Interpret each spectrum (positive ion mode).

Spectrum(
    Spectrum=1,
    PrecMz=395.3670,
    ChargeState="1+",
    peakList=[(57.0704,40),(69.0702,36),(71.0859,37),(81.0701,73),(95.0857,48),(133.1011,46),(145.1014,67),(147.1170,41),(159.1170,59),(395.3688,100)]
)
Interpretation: Likely formula C29H50O2 ([M+H-2H2O]+, ion C29H47+). Class: Steroids and steroid derivatives. Observed at 6.1 min.
Peak formulas, by exact mass: m/z 57.0704 C4H9+; m/z 69.0702 C5H9+; m/z 71.0859 C5H11+; m/z 81.0701 C6H9+; m/z 95.0857 C7H11+; m/z 145.1014 C11H13+; m/z 147.1170 C11H15+; m/z 159.1170 C12H15+; m/z 395.3688 C29H47+ precursor

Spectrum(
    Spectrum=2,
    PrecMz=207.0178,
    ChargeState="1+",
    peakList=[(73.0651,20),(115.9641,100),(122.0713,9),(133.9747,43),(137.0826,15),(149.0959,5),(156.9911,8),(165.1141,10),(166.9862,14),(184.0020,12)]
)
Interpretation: No annotation. Observed at 6.1 min.

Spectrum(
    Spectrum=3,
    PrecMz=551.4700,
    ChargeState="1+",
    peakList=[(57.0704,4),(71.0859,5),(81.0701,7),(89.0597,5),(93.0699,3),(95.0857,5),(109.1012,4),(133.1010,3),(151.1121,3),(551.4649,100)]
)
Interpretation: By mass alone: 151.1121 C10H15O+, 109.1012 C8H13+, 95.0857 C7H11+, 93.0699 C7H9+, 89.0597 C4H9O2+, 81.0701 C6H9+, 71.0859 C5H11+, 57.0704 C4H9+. Possible markers: 89.0597 (polyethylene glycol unit). Observed at 6.1 min.

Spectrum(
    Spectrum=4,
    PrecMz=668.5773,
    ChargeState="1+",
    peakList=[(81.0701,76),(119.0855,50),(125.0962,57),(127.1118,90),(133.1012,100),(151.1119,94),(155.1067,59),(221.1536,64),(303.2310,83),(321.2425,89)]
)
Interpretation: By mass alone: 151.1119 C10H15O+, 119.0855 C9H11+, 81.0701 C6H9+. Observed at 6.1 min.

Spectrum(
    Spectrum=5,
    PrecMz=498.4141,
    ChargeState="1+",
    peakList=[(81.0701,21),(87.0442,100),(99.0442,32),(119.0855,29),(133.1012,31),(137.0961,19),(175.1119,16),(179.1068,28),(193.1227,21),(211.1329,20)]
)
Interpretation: Ion formula probably C29H56NO5+. This ion alone may not settle the call. Observed at 6.1 min.
Peak formulas, by exact mass: m/z 81.0701 C6H9+; m/z 87.0442 C4H7O2+; m/z 99.0442 C5H7O2+; m/z 119.0855 C9H11+; m/z 137.0961 C9H13O+; m/z 175.1119 C12H15O+; m/z 179.1068 C11H15O2+; m/z 193.1227 C12H17O2+; m/z 211.1329 C12H19O3+

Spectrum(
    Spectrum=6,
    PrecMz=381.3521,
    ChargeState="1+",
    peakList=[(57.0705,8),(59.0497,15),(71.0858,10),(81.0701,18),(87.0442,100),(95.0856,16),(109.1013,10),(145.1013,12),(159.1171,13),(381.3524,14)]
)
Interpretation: Ion formula C28H45+; adduct and structure open. This scan alone may not settle the call. Some main peaks are unassigned, so the spectrum may be mixed. Observed at 6.1 min.

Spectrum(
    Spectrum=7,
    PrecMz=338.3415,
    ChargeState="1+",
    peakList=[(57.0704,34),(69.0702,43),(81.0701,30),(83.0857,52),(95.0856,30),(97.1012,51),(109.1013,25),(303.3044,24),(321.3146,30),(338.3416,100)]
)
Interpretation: Likely formula C22H43NO ([M+H]+, ion C22H44NO+). Class: Fatty Acyls. Observed at 6.2 min.
Peak formulas, by exact mass: m/z 57.0704 C4H9+; m/z 69.0702 C5H9+; m/z 81.0701 C6H9+; m/z 83.0857 C6H11+; m/z 95.0856 C7H11+; m/z 97.1012 C7H13+; m/z 109.1013 C8H13+; m/z 303.3044 C22H39+ loss of H2O + NH3; m/z 321.3146 C22H41O+ loss of NH3; m/z 338.3416 C22H44NO+ precursor

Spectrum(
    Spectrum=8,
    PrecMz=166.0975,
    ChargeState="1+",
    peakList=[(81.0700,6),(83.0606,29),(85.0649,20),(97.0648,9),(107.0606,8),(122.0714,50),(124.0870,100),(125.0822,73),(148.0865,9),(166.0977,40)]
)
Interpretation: Likely formula C8H11N3O ([M+H]+, ion C8H12N3O+). Observed at 6.2 min.
Peak formulas, by exact mass: m/z 81.0700 C6H9+ loss of C2H3N3O; m/z 83.0606 C4H7N2+ loss of C4H5NO; m/z 85.0649 C5H9O+ loss of C3H3N3; m/z 97.0648 C6H9O+ loss of C2H3N3; m/z 107.0606 C6H7N2+ loss of C2H5NO; m/z 122.0714 C6H8N3+ loss of C2H4O; m/z 124.0870 C6H10N3+ loss of C2H2O; m/z 148.0865 C8H10N3+ loss of H2O; m/z 166.0977 C8H12N3O+ precursor
Possible structures for C8H11N3O [M+H]+ (probability): 0.05 N-[(2-methylpyrimidin-4-yl)methyl]acetamide, CC(=O)NCc1ccnc(C)n1; 0.05 CC(=O)Cc1cnc(C)nc1N (in silico); 0.03 Cc1ncc(CCC=O)c(N)n1 (in silico); 0.87 something else

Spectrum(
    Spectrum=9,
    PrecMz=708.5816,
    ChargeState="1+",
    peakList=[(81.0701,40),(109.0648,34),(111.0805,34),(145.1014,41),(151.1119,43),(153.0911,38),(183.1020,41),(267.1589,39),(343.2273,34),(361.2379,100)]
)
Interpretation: By mass alone: 145.1014 C11H13+, 81.0701 C6H9+. Observed at 6.2 min.

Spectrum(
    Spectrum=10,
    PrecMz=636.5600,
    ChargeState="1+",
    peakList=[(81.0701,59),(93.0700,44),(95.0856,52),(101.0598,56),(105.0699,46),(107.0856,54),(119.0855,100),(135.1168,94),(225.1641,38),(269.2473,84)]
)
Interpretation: By mass alone: 135.1168 C10H15+, 119.0855 C9H11+, 107.0856 C8H11+, 105.0699 C8H9+, 95.0856 C7H11+, 93.0700 C7H9+, 81.0701 C6H9+. Observed at 6.2 min.

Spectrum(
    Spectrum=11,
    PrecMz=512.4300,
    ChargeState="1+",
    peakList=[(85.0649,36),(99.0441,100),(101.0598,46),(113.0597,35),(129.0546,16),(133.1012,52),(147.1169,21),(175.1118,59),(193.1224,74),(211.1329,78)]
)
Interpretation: Likely formula C30H54O5 ([M+NH4]+, ion C30H58NO5+). Observed at 6.2 min.
Peak formulas, by exact mass: m/z 85.0649 C5H9O+; m/z 99.0441 C5H7O2+; m/z 101.0598 C5H9O2+; m/z 113.0597 C6H9O2+; m/z 129.0546 C6H9O3+; m/z 147.1169 C11H15+; m/z 175.1118 C12H15O+; m/z 193.1224 C12H17O2+; m/z 211.1329 C12H19O3+

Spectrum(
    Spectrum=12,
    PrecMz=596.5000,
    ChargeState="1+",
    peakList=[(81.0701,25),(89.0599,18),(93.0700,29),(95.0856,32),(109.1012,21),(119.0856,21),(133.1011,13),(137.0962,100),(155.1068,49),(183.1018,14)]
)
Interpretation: By mass alone: 119.0856 C9H11+, 109.1012 C8H13+, 95.0856 C7H11+, 93.0700 C7H9+, 89.0599 C4H9O2+, 81.0701 C6H9+. Possible markers: 89.0599 (polyethylene glycol unit). Candidate ion formulas, none certain: C34H66N3O5+, score 0.18. Observed at 6.3 min.

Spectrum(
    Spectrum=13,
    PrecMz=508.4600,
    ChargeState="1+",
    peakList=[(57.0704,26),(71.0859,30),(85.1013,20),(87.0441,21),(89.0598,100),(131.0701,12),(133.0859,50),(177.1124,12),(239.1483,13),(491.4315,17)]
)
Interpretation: Likely formula C28H58O6 ([M+NH4]+, ion C28H62NO6+). Observed at 6.3 min.
Peak formulas, by exact mass: m/z 57.0704 C4H9+; m/z 71.0859 C5H11+; m/z 85.1013 C6H13+; m/z 87.0441 C4H7O2+; m/z 131.0701 C6H11O3+; m/z 239.1483 C10H23O6+; m/z 491.4315 C28H59O6+ loss of NH3
Possible structures for C28H58O6 [M+NH4]+ (probability): 0.49 2-[2-[2-[2-(2-octadecoxyethoxy)ethoxy]ethoxy]ethoxy]ethanol, CCCCCCCCCCCCCCCCCCOCCOCCOCCOCCOCCO; 0.51 something else

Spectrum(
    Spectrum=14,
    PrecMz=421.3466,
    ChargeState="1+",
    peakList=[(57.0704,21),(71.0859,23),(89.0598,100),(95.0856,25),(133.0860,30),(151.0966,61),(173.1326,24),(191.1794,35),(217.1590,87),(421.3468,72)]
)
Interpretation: Ion formula C30H45O+; adduct and structure open. This scan alone may not settle the call. Observed at 6.3 min.
Peak formulas, by exact mass: m/z 57.0704 C4H9+; m/z 71.0859 C5H11+; m/z 95.0856 C7H11+; m/z 173.1326 C13H17+; m/z 191.1794 C14H23+; m/z 217.1590 C15H21O+; m/z 421.3468 C30H45O+ precursor

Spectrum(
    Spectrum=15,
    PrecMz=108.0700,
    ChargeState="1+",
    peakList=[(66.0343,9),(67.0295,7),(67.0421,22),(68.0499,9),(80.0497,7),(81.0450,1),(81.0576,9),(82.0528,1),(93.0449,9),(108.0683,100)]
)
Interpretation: By mass alone: 93.0449 C5H5N2+, 81.0450 C4H5N2+, 80.0497 C5H6N+, 68.0499 C4H6N+, 67.0295 C3H3N2+, 66.0343 C4H4N+. Observed at 6.3 min.

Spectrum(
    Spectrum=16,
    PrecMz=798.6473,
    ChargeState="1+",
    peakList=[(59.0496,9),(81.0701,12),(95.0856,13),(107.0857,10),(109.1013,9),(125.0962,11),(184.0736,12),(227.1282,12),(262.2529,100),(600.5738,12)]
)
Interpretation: A weak lead: HexCer 40:2;O3, C46H87NO9, [M+H]+. This scan alone may not settle the call. Observed at 6.3 min.
Peak formulas, by exact mass: m/z 59.0496 C3H7O+; m/z 81.0701 C6H9+; m/z 95.0856 C7H11+; m/z 107.0857 C8H11+; m/z 109.1013 C8H13+; m/z 184.0736 C9H12O4+•; m/z 227.1282 C12H19O4+; m/z 262.2529 C18H32N+; m/z 600.5738 C40H74NO2+ loss of C6H14O7

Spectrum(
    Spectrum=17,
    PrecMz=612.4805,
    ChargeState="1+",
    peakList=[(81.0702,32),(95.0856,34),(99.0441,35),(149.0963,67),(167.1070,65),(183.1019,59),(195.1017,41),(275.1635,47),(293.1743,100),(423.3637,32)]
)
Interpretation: Ion formula probably C35H66NO7+. Observed at 6.3 min.
Peak formulas, by exact mass: m/z 81.0702 C6H9+; m/z 95.0856 C7H11+; m/z 99.0441 C5H7O2+; m/z 149.0963 C10H13O+; m/z 167.1070 C10H15O2+; m/z 183.1019 C10H15O3+; m/z 195.1017 C11H15O3+; m/z 275.1635 C17H23O3+; m/z 293.1743 C17H25O4+

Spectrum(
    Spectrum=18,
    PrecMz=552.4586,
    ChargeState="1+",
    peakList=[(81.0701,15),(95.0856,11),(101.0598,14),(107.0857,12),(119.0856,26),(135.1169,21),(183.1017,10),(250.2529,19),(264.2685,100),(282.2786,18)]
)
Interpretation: By mass alone: 135.1169 C10H15+, 119.0856 C9H11+, 107.0857 C8H11+, 95.0856 C7H11+, 81.0701 C6H9+. Observed at 6.3 min.

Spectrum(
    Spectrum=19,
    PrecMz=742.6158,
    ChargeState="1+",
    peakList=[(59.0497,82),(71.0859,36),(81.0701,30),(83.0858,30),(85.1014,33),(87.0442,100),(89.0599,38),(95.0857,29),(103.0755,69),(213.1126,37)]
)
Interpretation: Ion formula probably C43H84NO8+. Observed at 6.3 min.
Peak formulas, by exact mass: m/z 59.0497 C3H7O+; m/z 71.0859 C5H11+; m/z 81.0701 C6H9+; m/z 83.0858 C6H11+; m/z 85.1014 C6H13+; m/z 87.0442 C4H7O2+; m/z 95.0857 C7H11+; m/z 103.0755 C5H11O2+; m/z 213.1126 C11H17O4+

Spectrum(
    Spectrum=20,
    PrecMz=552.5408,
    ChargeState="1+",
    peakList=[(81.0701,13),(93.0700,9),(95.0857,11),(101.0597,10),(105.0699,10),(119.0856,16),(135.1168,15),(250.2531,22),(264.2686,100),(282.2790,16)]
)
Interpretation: By mass alone: 135.1168 C10H15+, 119.0856 C9H11+, 105.0699 C8H9+, 95.0857 C7H11+, 93.0700 C7H9+, 81.0701 C6H9+. Observed at 6.3 min.

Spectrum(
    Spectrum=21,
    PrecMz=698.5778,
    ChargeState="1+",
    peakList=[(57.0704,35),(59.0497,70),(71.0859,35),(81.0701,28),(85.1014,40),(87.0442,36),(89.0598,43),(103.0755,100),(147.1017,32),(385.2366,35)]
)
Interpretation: Ion formula probably C37H80NO10+. Observed at 6.4 min.
Peak formulas, by exact mass: m/z 57.0704 C4H9+; m/z 59.0497 C3H7O+; m/z 71.0859 C5H11+; m/z 81.0701 C6H9+; m/z 85.1014 C6H13+; m/z 87.0442 C4H7O2+; m/z 103.0755 C5H11O2+; m/z 147.1017 C7H15O3+
Possible structures for C37H76O10 [M+NH4]+ (probability): 0.38 CCCCCCCCCCCCCCCCCCOCCOCCOCCOCCOCCOCCOCCOCCOCCOC; 0.62 something else

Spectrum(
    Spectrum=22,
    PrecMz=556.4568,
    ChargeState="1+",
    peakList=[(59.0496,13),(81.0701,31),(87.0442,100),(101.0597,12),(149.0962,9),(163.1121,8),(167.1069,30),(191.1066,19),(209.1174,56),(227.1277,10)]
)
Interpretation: Likely formula C32H58O6 ([M+NH4]+, ion C32H62NO6+). Observed at 6.4 min.
Peak formulas, by exact mass: m/z 59.0496 C3H7O+; m/z 81.0701 C6H9+; m/z 87.0442 C4H7O2+; m/z 101.0597 C5H9O2+; m/z 149.0962 C10H13O+; m/z 163.1121 C11H15O+; m/z 167.1069 C10H15O2+; m/z 191.1066 C12H15O2+; m/z 209.1174 C12H17O3+; m/z 227.1277 C12H19O4+

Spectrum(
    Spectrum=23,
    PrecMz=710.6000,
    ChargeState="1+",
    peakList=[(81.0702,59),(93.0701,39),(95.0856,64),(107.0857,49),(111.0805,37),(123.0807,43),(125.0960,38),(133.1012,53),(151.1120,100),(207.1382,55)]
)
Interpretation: By mass alone: 151.1120 C10H15O+, 107.0857 C8H11+, 95.0856 C7H11+, 93.0701 C7H9+, 81.0702 C6H9+. Observed at 6.4 min.

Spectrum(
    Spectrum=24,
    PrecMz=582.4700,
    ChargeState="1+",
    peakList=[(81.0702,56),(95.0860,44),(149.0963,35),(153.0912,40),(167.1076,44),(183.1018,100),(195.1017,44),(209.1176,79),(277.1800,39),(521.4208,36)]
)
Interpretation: By mass alone: 167.1076 C10H15O2+, 149.0963 C10H13O+, 95.0860 C7H11+, 81.0702 C6H9+. Candidate ion formulas, none certain: C34H64NO6+, score 0.36. Observed at 6.4 min.

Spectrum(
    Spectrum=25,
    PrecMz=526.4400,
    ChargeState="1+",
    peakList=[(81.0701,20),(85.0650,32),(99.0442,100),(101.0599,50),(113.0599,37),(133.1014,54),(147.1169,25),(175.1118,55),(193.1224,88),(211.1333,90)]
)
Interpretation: By mass alone: 147.1169 C11H15+, 113.0599 C6H9O2+, 101.0599 C5H9O2+, 85.0650 C5H9O+, 81.0701 C6H9+. Observed at 6.4 min.

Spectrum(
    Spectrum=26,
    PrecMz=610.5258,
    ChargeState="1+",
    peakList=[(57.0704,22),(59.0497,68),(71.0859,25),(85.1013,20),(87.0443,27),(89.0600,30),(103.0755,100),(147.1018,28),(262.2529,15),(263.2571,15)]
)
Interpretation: Likely formula C33H68O8 ([M+NH4]+, ion C33H72NO8+). This scan alone may not settle the call. Observed at 6.4 min.
Peak formulas, by exact mass: m/z 57.0704 C4H9+; m/z 59.0497 C3H7O+; m/z 71.0859 C5H11+; m/z 85.1013 C6H13+; m/z 87.0443 C4H7O2+; m/z 103.0755 C5H11O2+; m/z 147.1018 C7H15O3+; m/z 262.2529 C18H32N+
Possible structures for C33H68O8 [M+NH4]+ (probability): 0.14 CCCCCCCCCCCCCCCOCC(C)OCC(C)OCC(C)OCC(C)OCCOCCOCCO; 0.08 CCCCCCCCCCCCCCOCC(C)OCC(C)OCC(C)OCC(C)OCC(C)OCCOCCO; 0.78 something else

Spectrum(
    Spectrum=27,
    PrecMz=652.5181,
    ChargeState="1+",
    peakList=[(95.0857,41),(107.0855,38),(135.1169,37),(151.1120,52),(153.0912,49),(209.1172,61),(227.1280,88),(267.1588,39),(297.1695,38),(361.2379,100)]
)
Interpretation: Likely formula C38H66O7 ([M+NH4]+, ion C38H70NO7+). Observed at 6.4 min.
Peak formulas, by exact mass: m/z 95.0857 C7H11+; m/z 107.0855 C8H11+; m/z 135.1169 C10H15+; m/z 151.1120 C10H15O+; m/z 153.0912 C9H13O2+; m/z 209.1172 C12H17O3+; m/z 227.1280 C12H19O4+; m/z 267.1588 C15H23O4+; m/z 297.1695 C16H25O5+

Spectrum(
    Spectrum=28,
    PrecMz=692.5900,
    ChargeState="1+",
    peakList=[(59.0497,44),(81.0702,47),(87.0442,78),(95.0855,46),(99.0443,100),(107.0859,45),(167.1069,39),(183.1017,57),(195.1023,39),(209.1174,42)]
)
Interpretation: By mass alone: 107.0859 C8H11+, 99.0443 C5H7O2+, 95.0855 C7H11+, 87.0442 C4H7O2+, 81.0702 C6H9+, 59.0497 C3H7O+. Observed at 6.5 min.

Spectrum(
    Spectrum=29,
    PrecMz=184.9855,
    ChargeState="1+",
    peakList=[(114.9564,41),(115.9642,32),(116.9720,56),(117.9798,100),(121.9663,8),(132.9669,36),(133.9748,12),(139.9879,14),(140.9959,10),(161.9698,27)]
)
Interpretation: Reads as inorganic or metal-containing ion. Observed at 6.5 min.

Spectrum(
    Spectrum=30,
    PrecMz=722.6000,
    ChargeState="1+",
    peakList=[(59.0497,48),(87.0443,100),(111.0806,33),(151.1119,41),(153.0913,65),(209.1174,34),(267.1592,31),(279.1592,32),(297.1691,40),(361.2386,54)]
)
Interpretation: By mass alone: 111.0806 C7H11O+, 87.0443 C4H7O2+, 59.0497 C3H7O+. Observed at 6.5 min.

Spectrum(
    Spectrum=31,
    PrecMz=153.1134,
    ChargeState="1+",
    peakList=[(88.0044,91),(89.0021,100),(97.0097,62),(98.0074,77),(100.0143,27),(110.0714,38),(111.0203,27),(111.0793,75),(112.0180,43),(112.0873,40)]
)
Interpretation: Ion formula probably C7H13N4+. Some main peaks are unassigned, so the spectrum may be mixed. Observed at 6.5 min.

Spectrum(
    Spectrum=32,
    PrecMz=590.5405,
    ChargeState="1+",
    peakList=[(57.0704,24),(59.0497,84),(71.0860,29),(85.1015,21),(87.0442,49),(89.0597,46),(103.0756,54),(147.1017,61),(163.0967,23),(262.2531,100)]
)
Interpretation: By mass alone: 103.0756 C5H11O2+, 89.0597 C4H9O2+, 87.0442 C4H7O2+, 85.1015 C6H13+, 71.0860 C5H11+, 59.0497 C3H7O+, 57.0704 C4H9+. Possible markers: 89.0597 (polyethylene glycol unit). Observed at 6.5 min.

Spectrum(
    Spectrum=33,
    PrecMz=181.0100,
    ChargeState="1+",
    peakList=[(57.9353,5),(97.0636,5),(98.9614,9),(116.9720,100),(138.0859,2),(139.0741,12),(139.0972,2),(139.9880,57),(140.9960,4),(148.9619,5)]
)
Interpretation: Reads as inorganic or metal-containing ion. This scan alone may not settle the call. Observed at 6.5 min.

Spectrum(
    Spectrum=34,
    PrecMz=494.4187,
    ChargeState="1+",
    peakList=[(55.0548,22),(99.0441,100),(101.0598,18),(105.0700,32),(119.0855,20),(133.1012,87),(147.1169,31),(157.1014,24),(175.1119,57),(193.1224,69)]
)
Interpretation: Likely formula C30H52O4 ([M+NH4]+, ion C30H56NO4+). Observed at 6.5 min.
Peak formulas, by exact mass: m/z 55.0548 C4H7+; m/z 99.0441 C5H7O2+; m/z 101.0598 C5H9O2+; m/z 105.0700 C8H9+; m/z 119.0855 C9H11+; m/z 147.1169 C11H15+; m/z 157.1014 C12H13+; m/z 175.1119 C12H15O+; m/z 193.1224 C12H17O2+

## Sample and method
Organism or sample type: Homo sapiens
Instrument: Q Exactive
This injection: method: C18 positive ESI, Q Exactive; extract: ethanol-water (9:1); clinical group: healthy; material: arm skin
Title: Amerindians UrbanizationGradient
Keywords: feces, urine, skin, urban
